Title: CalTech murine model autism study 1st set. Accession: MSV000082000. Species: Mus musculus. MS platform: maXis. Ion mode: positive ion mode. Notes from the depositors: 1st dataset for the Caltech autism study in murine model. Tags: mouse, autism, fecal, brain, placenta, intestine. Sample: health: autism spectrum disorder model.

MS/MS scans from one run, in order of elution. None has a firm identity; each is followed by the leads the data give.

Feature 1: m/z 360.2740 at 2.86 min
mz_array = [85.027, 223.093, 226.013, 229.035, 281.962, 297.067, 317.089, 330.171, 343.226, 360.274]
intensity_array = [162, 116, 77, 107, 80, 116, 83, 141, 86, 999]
Ion formula probably C19H38NO5+.

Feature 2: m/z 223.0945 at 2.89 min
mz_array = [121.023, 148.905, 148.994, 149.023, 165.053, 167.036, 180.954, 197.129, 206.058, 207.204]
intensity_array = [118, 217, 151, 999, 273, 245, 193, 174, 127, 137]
Ranked ion formulas (unconfirmed): C12H15O4+ (27% of fragment height). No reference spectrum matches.

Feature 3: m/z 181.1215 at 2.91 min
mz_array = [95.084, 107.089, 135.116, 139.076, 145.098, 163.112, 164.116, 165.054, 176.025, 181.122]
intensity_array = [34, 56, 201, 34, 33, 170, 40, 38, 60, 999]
[M+H]+ of C11H16O2; best candidate, uncertain: Dihydroactinidiolide, CC1(C)CCCC2(C)OC(=O)C=C12.

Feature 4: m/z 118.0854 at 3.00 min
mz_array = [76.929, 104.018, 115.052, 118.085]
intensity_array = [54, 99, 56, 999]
Ion formula probably C5H12NO2+.

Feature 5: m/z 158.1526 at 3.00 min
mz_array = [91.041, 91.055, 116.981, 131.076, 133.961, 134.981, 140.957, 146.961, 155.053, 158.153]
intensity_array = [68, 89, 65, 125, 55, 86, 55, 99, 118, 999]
Ion formula probably C9H20NO+. A better scan would help confirm this.

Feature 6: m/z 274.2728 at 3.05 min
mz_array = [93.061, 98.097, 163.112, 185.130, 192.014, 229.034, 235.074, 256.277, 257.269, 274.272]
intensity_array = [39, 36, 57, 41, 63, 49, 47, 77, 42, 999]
Ion formula probably C16H36NO2+.

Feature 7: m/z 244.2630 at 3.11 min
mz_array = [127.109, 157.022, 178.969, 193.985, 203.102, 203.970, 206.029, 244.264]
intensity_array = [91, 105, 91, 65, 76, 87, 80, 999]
Ion formula probably C15H34NO+.

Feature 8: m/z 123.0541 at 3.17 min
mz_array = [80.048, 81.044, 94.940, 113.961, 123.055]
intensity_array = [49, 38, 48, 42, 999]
Ion formula probably C6H7N2O+. A better scan would help confirm this.

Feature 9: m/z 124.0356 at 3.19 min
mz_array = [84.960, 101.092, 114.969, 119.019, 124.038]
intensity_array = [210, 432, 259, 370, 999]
Likely inorganic or metal-containing ion. A better scan would help confirm this. (p = 0.64)

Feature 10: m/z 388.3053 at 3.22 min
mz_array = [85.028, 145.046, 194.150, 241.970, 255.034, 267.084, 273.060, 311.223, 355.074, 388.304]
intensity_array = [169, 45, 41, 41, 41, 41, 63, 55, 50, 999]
Ion formula probably C21H42NO5+.

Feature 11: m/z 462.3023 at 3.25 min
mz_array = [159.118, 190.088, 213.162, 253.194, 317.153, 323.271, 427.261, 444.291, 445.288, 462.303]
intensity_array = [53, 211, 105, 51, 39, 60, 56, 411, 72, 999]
Ion formula probably C27H44NO3S+. (p = 0.50).
Peak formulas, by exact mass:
- 190.088 C8H16NO2S+
- 213.162 C16H21+
- 253.194 C19H25+
- 317.153 C19H25O2S+
- 323.271 C24H35+
- 444.291 C27H42NO2S+
- 462.303 C27H44NO3S+ (precursor)

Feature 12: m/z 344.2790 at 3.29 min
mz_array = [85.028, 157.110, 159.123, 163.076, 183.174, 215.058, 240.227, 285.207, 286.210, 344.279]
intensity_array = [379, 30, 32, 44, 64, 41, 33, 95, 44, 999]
Composition C19H38NO4+; not identified further. Likely class: Fatty Acyls. A better scan would help confirm this. (p = 0.95).
Peak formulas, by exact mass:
- 85.028 C4H5O2+
- 183.174 C12H23O+
- 344.279 C19H38NO4+ (precursor)

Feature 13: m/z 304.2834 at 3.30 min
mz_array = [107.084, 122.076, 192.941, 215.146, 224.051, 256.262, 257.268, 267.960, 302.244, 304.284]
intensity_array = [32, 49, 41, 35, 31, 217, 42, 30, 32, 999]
Composition C17H38NO3+; not identified further.

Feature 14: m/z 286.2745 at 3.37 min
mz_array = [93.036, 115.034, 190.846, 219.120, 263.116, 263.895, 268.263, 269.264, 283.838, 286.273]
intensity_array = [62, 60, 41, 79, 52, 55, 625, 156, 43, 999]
Ion formula probably C17H36NO2+. (p = 0.79).
Peak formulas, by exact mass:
- 268.263 C17H34NO+
- 286.273 C17H36NO2+ (precursor)

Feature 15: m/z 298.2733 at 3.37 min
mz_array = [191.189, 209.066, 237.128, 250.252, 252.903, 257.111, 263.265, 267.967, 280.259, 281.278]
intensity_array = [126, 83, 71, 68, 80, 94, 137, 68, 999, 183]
Composition C18H36NO2+; not identified further.

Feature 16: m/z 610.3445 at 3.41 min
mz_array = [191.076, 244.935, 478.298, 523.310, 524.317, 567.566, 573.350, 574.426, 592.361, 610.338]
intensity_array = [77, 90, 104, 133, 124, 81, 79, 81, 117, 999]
Ion formula probably C27H49N5NaO9+. This ion alone may not settle the call.

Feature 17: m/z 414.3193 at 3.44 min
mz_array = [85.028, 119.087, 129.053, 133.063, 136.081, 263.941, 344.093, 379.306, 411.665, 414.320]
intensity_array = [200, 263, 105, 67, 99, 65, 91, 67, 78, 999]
Ion formula probably C23H44NO5+. The call may need more than this one scan.

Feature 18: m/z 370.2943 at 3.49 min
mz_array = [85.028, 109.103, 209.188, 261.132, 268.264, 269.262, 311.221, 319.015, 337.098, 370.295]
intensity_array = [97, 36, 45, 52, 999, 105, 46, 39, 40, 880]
Composition C21H40NO4+; not identified further. A better scan would help confirm this. (p = 0.95).
Peak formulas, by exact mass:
- 85.028 C4H5O2+
- 209.188 C14H25O+
- 268.264 C17H34NO+
- 311.221 C18H31O4+
- 370.295 C21H40NO4+ (precursor)

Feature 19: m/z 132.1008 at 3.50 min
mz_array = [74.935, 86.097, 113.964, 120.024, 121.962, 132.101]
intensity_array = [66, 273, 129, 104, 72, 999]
Composition C6H14NO2+; not identified further. A better scan would help confirm this.

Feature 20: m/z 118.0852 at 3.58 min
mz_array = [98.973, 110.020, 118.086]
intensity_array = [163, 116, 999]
Ion formula probably C5H12NO2+. A better scan would help confirm this.

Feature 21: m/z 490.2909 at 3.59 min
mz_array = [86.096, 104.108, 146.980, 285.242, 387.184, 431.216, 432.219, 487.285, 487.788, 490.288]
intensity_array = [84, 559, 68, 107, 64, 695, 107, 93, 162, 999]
A weak lead: LPC 14:0, C22H46NO7P, [M+Na]+.

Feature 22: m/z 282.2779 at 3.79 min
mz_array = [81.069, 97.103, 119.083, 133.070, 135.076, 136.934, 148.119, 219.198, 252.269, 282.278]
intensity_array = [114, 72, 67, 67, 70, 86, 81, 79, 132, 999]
Ion formula probably C18H36NO+.

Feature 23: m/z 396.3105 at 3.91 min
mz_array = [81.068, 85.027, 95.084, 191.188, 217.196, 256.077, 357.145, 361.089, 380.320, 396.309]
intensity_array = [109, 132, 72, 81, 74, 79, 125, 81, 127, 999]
Ion formula probably C23H42NO4+.

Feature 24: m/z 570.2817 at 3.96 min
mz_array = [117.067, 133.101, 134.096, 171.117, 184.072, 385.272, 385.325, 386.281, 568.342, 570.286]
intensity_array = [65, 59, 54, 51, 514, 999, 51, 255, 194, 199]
Likely formula C28H44NO9P ([M+H]+, ion C28H45NO9P+). Likely class: Glycerophospholipids. (p = 0.79).
Peak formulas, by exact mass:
- 133.101 C10H13+
- 134.096 C9H12N+
- 184.072 C5H15NO4P+
- 385.272 C25H37O3+
- 386.281 C21H41NO3P+
- 570.286 C28H45NO9P+ (precursor)

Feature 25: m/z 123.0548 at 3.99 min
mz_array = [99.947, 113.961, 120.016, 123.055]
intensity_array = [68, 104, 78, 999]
Likely formula C6H6N2O ([M+H]+, ion C6H7N2O+).

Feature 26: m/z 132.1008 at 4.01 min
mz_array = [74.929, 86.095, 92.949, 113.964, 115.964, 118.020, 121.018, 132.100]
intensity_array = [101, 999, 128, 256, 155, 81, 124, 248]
[M+H]+ of C6H13NO2; a weak lead is Leucine, CC(C)CC(N)C(=O)O or something close to it. Likely class: Carboxylic acids and derivatives. A better scan would help confirm this. (p = 0.52).
Peak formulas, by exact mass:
- 86.095 C5H12N+
- 132.100 C6H14NO2+ (precursor)
Possible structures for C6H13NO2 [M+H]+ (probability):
- Leucine, CC(C)CC(N)C(=O)O: 52%
- Isoleucine, CCC(C)C(N)C(=O)O: 6%
- other: 42%

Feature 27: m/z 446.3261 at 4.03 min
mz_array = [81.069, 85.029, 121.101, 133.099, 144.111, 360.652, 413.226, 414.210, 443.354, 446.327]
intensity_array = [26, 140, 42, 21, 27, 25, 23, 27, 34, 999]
Composition C27H44NO4+; not identified further.

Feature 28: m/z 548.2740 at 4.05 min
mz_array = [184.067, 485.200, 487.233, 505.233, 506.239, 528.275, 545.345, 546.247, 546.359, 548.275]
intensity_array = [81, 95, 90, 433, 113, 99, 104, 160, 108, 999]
Composition C27H44NNaO7P+; not identified further. This ion alone may not settle the call.

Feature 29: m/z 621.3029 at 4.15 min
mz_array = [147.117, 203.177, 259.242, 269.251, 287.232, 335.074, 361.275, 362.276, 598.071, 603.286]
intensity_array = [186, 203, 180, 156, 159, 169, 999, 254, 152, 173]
Composition C29H50O12P+; not identified further. A better scan would help confirm this.

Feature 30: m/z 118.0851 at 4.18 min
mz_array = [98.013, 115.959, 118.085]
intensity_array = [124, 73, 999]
Ion formula probably C5H12NO2+. A better scan would help confirm this.

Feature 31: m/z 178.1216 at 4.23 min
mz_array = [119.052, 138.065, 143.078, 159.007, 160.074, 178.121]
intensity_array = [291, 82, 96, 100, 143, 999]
Composition C11H16NO+; not identified further. A better scan would help confirm this.

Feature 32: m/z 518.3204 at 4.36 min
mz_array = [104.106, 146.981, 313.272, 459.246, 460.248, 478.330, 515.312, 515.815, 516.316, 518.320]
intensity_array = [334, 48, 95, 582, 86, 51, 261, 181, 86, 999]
Probably LPC 16:0, C24H50NO7P, as [M+Na]+. (p = 0.89).
Peak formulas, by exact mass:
- 104.106 C5H14NO+
- 146.981 C2H5NaO4P+
- 313.272 C19H37O3+
- 459.246 C21H41NaO7P+
- 478.330 C24H49NO6P+
- 518.320 C24H50NNaO7P+ (precursor)

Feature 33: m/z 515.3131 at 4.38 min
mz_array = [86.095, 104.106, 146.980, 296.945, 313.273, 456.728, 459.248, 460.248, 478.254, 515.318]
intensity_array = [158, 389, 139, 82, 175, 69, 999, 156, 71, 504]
Losses from the precursor: C4H8 to 459.248. Small ions: 104.106 C5H14NO+, 86.095 C5H12N+. Commonly read as 104.106 (choline), 86.095 (leucine or isoleucine immonium), though other structures fit. Ranked ion formulas (unconfirmed): C26H47N2O6S+ (58% of fragment height). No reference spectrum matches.

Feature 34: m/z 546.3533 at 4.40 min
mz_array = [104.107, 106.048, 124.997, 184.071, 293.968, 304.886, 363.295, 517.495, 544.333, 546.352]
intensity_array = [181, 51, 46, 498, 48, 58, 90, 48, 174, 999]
A weak lead: LPC 20:3, C28H52NO7P, [M+H]+. (p = 0.58).
Peak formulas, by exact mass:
- 104.107 C5H14NO+
- 184.071 C5H15NO4P+
- 546.352 C28H53NO7P+ (precursor)
